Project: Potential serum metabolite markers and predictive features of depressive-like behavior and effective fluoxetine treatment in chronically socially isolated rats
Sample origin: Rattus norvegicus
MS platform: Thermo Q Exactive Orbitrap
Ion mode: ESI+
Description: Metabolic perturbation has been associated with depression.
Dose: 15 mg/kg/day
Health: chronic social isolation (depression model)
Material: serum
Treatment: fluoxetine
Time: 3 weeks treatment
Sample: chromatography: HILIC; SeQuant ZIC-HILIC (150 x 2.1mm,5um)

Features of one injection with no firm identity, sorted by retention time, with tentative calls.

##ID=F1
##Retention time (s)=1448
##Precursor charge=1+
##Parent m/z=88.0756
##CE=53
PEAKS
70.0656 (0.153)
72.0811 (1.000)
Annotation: Likely formula C4H9NO ([M+H]+, ion C4H10NO+).

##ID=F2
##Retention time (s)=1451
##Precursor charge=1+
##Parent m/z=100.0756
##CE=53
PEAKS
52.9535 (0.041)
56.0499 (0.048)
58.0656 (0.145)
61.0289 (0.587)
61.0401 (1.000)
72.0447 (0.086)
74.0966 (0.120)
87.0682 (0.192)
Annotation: Composition C5H10NO+; not identified further. Some main peaks are unassigned, so the spectrum may be mixed.

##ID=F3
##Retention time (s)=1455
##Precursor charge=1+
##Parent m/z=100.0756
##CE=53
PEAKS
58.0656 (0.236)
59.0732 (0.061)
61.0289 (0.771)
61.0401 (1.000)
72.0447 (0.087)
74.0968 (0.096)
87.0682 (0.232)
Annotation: Composition C5H10NO+; not identified further. Some main peaks are unassigned, so the spectrum may be mixed.

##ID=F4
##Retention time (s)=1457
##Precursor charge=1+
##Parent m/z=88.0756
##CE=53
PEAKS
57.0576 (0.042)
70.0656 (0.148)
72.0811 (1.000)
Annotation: Likely formula C4H9NO ([M+H]+, ion C4H10NO+).

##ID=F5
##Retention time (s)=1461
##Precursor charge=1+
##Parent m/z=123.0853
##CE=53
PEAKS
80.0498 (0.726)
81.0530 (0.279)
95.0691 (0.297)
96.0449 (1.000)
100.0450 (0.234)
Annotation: No confident match or formula.

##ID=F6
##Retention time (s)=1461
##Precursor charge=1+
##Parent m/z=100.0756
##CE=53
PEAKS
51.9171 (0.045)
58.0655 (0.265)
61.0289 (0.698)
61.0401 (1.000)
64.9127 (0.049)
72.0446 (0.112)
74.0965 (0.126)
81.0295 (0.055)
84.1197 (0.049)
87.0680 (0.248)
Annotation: Best ion formula, uncertain: C5H10NO+. A better scan would help confirm this. Some main peaks are unassigned, so the spectrum may be mixed.

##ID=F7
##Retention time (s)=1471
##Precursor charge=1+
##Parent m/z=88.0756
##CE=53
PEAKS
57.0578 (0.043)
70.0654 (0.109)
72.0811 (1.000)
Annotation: Likely formula C4H9NO ([M+H]+, ion C4H10NO+).

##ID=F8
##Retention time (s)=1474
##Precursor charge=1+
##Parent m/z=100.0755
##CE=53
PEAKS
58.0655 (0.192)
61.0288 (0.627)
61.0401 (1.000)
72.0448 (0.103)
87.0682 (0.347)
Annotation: Composition C5H10NO+; not identified further. Some main peaks are unassigned, so the spectrum may be mixed.

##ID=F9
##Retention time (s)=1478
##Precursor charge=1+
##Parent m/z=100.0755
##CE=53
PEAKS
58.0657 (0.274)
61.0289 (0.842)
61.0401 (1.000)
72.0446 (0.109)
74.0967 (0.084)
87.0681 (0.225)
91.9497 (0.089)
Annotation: Best ion formula, uncertain: C5H10NO+. A better scan would help confirm this. Some main peaks are unassigned, so the spectrum may be mixed.

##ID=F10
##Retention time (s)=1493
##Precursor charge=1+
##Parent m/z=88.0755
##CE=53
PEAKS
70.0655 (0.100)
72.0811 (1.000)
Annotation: Composition C4H10NO+; not identified further.

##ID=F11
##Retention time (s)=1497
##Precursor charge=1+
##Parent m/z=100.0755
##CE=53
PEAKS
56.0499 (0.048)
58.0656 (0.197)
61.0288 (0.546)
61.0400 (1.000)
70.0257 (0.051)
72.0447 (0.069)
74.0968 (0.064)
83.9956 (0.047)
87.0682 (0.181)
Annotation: Best ion formula, uncertain: C5H10NO+. A better scan would help confirm this. Some main peaks are unassigned, so the spectrum may be mixed.

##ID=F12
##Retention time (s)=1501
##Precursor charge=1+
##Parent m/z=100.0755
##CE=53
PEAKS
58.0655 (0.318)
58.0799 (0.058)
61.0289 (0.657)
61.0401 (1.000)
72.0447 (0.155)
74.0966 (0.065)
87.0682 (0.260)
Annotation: Composition C5H10NO+; not identified further. Some main peaks are unassigned, so the spectrum may be mixed.

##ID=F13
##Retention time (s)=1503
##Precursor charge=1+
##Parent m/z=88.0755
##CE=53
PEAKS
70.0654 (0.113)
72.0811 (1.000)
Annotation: Likely formula C4H9NO ([M+H]+, ion C4H10NO+).

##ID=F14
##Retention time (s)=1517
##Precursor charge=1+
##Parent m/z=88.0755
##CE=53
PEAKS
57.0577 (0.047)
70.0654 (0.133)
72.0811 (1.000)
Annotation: Likely formula C4H9NO ([M+H]+, ion C4H10NO+).

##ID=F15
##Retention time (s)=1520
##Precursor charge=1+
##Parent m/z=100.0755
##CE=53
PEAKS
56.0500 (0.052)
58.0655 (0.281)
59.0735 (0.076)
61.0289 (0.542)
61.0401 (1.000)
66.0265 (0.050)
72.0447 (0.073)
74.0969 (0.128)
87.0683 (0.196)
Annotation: Composition C5H10NO+; not identified further. Some main peaks are unassigned, so the spectrum may be mixed.
